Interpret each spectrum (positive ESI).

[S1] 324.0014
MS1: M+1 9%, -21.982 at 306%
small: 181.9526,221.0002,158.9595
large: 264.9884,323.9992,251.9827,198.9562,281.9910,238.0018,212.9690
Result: Formula candidates: C7H13NNaO8P2+ (score 0.08, explains 71%). Neutral losses: C2H2O to 281.9910, C3H2O3 to 238.0018. RT = 0.8 min Energy setting: 32.

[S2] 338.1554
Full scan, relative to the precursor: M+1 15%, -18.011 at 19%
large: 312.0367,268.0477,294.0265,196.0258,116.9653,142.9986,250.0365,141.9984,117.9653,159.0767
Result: By mass alone: 159.0767 C6H11N2O3+. RT = 0.8 min Energy setting: 32.

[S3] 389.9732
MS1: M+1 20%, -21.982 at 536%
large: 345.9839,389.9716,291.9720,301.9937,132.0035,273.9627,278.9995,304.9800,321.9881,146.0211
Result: Neutral losses: CO2 to 345.9839. RT = 0.8 min Energy setting: 32.

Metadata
Sample origin: Homo sapiens
Acquired on: Thermo Q Exactive HF-X Orbitrap
Study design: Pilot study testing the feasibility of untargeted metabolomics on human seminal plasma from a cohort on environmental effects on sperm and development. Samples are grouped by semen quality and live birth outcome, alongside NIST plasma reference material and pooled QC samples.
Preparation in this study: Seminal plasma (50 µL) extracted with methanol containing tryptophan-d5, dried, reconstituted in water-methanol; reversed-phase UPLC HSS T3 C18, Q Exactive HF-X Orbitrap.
This injection: run type: standard; material: NIST SRM 1950 blood plasma; chromatography: Reversed phase; Acquity UPLC HSS T3 C18 (100 x 2.1mm, 1.8um)
Data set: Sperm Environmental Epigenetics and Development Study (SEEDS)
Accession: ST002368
